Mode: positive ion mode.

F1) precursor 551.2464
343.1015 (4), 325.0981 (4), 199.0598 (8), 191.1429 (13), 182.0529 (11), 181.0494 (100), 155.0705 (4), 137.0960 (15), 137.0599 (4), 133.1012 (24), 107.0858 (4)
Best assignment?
Ion C28H39O11+, likely [M+H]+ of C28H38O11; structure open. Class: Tannins. A better scan would help confirm this. (p = 0.83). Eluted at 3.3 min.
Chance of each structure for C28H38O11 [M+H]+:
- COc1cc(C(=O)OCC2OC(OC(C)C=CC3C(C)=CC(=O)CC3(C)C)C(O)C(O)C2O)cc(OC)c1O (in silico): 0.18
- not listed: 0.82

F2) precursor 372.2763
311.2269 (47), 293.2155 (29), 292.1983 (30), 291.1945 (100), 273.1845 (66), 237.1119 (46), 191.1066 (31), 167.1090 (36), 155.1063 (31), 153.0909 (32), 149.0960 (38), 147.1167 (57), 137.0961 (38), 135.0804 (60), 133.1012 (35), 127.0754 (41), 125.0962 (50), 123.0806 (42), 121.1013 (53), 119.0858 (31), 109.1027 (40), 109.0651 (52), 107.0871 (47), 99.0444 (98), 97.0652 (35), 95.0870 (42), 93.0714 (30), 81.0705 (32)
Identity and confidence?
Small ions: 147.1167 C11H15+, 137.0961 C9H13O+, 127.0754 C7H11O2+, 119.0858 C9H11+, 109.0651 C7H9O+, 99.0444 C5H7O2+, 97.0652 C6H9O+, 81.0705 C6H9+. Eluted at 3.2 min.

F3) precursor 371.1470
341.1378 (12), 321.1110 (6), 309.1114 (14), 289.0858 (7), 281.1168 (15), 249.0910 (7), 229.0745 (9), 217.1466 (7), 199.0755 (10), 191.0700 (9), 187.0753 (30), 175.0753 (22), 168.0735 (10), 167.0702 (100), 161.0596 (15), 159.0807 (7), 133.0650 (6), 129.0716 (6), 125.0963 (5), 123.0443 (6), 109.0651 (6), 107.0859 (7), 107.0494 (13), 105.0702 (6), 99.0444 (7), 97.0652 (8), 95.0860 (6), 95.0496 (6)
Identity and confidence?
Probably not a sample metabolite as such: calcium adduct ion, CaC13H28N2O6Na+. (p = 0.51). Eluted at 3.0 min.

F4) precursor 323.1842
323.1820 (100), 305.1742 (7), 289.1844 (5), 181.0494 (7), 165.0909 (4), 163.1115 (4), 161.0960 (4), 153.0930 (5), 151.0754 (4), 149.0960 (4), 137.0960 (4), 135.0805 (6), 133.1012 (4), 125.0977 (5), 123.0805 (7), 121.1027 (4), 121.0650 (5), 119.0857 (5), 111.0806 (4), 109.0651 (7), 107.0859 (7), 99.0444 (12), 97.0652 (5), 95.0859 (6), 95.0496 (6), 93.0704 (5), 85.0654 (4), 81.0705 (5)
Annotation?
Losses from the precursor: H2O to 305.1742. Small ions: 119.0857 C9H11+, 109.0651 C7H9O+, 107.0859 C8H11+, 99.0444 C5H7O2+, 97.0652 C6H9O+, 95.0859 C7H11+, 95.0496 C6H7O+, 93.0704 C7H9+. Tentative formulas, best first: C18H27O5+ (score 0.87, explains 82%). The first would be C18H26O5 as [M+H]+. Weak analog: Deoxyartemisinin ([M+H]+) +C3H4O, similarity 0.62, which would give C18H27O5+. Eluted at 3.2 min.

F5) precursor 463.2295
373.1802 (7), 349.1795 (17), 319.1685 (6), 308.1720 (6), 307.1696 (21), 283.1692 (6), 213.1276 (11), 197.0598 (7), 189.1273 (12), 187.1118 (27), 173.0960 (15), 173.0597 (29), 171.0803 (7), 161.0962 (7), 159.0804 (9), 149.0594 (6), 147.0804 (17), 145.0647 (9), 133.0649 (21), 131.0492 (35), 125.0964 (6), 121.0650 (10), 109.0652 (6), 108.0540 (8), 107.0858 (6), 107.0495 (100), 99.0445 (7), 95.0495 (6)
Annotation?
[M+H]+ of C25H34O8; a weak lead is OCC1OC(OC(CCCCc2ccc(O)cc2)CCc2ccc(O)cc2)C(O)C(O)C1O or something close to it. (p = 0.69). Eluted at 3.3 min.

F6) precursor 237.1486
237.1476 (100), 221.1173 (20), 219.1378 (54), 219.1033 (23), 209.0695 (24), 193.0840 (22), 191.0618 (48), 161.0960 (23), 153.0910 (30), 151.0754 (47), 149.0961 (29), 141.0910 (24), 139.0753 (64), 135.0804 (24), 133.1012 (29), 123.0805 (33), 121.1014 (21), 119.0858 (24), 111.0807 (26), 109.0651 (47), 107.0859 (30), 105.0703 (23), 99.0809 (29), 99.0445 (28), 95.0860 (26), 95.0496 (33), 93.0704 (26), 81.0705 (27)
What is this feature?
Losses from the precursor: H2O to 219.1378. Ion C14H21O3+, likely [M+H]+ of C14H20O3; structure open. (p = 0.80). Eluted at 3.2 min.
Chance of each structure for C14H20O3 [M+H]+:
- CC(=O)C=C(C)C12OOC(C=C1C)CC2(C)C: 0.10
- not listed: 0.90

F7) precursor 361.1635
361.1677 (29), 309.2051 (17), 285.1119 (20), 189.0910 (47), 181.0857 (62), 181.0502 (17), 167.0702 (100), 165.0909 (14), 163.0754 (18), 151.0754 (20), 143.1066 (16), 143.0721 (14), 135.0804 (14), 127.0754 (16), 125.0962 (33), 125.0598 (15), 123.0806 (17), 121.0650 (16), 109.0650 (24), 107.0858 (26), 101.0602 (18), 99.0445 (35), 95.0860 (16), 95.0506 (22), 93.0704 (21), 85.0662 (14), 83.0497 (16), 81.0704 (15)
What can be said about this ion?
Tentative composition C18H26NaO6+. Another ion of the same compound would help confirm this. (p = 0.78). Eluted at 3.1 min.

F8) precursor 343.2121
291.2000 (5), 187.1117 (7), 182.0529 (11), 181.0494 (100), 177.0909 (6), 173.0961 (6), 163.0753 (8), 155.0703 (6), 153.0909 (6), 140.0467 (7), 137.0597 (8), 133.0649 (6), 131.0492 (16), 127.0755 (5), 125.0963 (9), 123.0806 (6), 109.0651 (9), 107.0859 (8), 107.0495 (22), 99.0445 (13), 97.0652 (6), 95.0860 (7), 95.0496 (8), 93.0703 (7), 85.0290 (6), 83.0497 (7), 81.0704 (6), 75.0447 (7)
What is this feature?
Tentative composition C18H31O6+. A better scan would help confirm this. (p = 0.74). Eluted at 3.3 min.

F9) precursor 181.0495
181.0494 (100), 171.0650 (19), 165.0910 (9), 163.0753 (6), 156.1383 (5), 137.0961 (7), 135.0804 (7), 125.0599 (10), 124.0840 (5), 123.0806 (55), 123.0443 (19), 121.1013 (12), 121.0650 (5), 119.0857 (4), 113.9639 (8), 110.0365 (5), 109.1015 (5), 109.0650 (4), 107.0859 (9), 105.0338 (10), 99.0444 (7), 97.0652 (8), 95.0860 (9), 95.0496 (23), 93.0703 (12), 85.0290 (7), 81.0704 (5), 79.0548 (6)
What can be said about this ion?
Losses from the precursor: C3H2O3 to 95.0496. Main product ions: 123.0443 C7H7O2+, 95.0496 C6H7O+, 93.0703 C7H9+. The ion is C9H9O4+. Eluted at 3.2 min.

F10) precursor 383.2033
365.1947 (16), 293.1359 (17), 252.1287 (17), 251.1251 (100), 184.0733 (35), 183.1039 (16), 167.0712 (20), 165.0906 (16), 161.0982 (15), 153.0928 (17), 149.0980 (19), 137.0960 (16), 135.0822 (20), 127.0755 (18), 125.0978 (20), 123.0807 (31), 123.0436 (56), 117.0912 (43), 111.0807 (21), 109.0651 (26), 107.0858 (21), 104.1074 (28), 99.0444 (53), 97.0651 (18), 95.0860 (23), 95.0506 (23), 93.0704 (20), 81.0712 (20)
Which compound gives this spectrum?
Small ions: 117.0912 C6H13O2+, 111.0807 C7H11O+, 109.0651 C7H9O+, 107.0858 C8H11+, 104.1074 C5H14NO+, 99.0444 C5H7O2+, 95.0860 C7H11+, 93.0704 C7H9+. Possible markers: 104.1074 (choline). Eluted at 3.2 min.

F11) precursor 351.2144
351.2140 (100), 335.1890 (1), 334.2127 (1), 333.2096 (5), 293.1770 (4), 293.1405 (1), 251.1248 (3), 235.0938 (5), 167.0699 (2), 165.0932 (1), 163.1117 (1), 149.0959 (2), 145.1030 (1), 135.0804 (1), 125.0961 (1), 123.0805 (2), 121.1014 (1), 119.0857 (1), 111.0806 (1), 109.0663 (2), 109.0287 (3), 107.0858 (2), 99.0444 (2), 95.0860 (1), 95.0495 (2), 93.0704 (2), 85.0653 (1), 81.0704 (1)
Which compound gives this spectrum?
Ion C18H32NaO5+, likely [M+Na]+ of C18H32O5; structure open. A better scan would help confirm this. (p = 0.92). Eluted at 3.0 min.

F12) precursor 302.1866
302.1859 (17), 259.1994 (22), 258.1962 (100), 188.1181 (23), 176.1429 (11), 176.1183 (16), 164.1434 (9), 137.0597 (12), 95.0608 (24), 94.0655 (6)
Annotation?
Losses from the precursor: CO2 to 258.1962. Small ions: 164.1434 C11H18N+, 95.0608 C5H7N2+, 94.0655 C6H8N+. Tentative formulas, best first: C17H24N3O2+ (score 0.79, explains 80%). The first would be C17H23N3O2 as [M+H]+. Eluted at 3.2 min.

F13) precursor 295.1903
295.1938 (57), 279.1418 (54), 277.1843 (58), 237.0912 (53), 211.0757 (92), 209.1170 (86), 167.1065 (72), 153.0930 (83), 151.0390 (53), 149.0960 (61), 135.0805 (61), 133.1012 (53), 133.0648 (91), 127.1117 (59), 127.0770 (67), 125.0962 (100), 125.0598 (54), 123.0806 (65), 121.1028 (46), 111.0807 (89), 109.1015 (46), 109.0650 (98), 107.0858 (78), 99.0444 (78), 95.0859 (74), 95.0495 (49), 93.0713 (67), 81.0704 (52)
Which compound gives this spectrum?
Fragment formulas: 133.0648 C9H9O+, 111.0807 C7H11O+, 109.0650 C7H9O+. Ion C17H27O4+, likely [M+H]+ of C17H26O4; structure open. (p = 0.87). Eluted at 3.2 min.

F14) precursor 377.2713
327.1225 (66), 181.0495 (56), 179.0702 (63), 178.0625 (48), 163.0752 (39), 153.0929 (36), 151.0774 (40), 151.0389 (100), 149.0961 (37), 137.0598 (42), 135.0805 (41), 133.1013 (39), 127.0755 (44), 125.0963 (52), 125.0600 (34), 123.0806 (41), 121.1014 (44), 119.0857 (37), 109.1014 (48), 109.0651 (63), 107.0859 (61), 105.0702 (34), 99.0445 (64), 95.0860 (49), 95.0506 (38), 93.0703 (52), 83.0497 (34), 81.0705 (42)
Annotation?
Small ions: 127.0755 C7H11O2+, 109.1014 C8H13+, 109.0651 C7H9O+, 107.0859 C8H11+, 99.0445 C5H7O2+, 95.0860 C7H11+, 93.0703 C7H9+, 81.0705 C6H9+. Eluted at 3.2 min.

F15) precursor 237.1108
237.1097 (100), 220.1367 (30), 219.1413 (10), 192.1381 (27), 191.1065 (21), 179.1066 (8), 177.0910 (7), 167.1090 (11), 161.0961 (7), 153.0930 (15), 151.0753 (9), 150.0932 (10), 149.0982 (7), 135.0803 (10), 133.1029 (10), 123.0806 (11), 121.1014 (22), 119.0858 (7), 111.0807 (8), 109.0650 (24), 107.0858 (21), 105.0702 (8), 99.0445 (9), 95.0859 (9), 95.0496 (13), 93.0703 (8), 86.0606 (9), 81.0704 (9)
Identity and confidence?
Losses from the precursor: CH2O2 to 191.1065, C2H4O2 to 177.0910. Small ions: 109.0650 C7H9O+, 107.0858 C8H11+, 105.0702 C8H9+, 99.0445 C5H7O2+, 95.0859 C7H11+, 95.0496 C6H7O+, 86.0606 C4H8NO+, 81.0704 C6H9+. Eluted at 3.2 min.

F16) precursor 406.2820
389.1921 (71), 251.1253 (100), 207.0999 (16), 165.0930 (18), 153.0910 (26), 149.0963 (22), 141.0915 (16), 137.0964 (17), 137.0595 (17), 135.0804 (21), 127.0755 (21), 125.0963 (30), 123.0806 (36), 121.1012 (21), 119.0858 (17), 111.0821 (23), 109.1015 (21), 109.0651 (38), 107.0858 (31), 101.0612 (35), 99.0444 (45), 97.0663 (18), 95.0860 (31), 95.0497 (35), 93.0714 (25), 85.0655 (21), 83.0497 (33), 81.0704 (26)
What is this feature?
Small ions: 127.0755 C7H11O2+, 109.0651 C7H9O+, 107.0858 C8H11+, 99.0444 C5H7O2+, 95.0860 C7H11+, 95.0497 C6H7O+, 83.0497 C5H7O+, 81.0704 C6H9+. Eluted at 3.3 min.

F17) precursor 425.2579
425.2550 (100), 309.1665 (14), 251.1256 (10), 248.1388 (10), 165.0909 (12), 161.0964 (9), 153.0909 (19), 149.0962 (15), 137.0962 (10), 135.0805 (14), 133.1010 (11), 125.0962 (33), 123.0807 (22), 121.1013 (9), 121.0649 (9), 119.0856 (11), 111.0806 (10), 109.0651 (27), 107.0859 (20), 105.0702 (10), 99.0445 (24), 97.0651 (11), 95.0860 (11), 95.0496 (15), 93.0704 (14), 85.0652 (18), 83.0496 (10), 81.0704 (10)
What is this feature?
Small ions: 109.0651 C7H9O+, 107.0859 C8H11+, 99.0445 C5H7O2+, 97.0651 C6H9O+, 95.0860 C7H11+, 95.0496 C6H7O+, 93.0704 C7H9+, 85.0652 C5H9O+. Tentative formulas, best first: C21H37N4O3S+ (score 0.42, explains 95%). Eluted at 3.1 min.

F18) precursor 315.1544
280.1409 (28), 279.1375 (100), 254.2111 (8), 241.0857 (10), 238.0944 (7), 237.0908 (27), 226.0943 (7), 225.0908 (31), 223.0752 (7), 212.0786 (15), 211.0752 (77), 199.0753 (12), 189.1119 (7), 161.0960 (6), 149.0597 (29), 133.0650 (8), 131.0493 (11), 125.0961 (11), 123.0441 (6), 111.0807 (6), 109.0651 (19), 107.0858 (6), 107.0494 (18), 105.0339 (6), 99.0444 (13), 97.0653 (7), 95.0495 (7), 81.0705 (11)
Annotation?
Small ions: 123.0441 C7H7O2+, 109.0651 C7H9O+, 107.0858 C8H11+, 107.0494 C7H7O+, 99.0444 C5H7O2+, 97.0653 C6H9O+, 95.0495 C6H7O+, 81.0705 C6H9+. Eluted at 3.1 min.

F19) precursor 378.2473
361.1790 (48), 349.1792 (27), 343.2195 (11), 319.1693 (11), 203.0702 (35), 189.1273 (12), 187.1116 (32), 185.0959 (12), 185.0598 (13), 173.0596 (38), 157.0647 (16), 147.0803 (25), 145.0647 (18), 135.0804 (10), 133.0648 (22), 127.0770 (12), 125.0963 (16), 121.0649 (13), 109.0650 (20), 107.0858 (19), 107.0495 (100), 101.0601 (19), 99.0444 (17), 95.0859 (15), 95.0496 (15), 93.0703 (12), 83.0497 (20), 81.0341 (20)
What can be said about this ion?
Ion C18H36NO7+, likely [M+NH4]+ of C18H32O7; structure open. A better scan would help confirm this. (p = 0.80). Eluted at 3.3 min.

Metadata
Listed for the study as a whole: Homo sapiens, environmental samples
Instrument: Orbitrap (Q-Exactive)
Preparation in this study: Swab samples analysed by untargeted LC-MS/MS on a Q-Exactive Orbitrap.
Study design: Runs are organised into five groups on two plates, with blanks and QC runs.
This injection: material: swab
Repository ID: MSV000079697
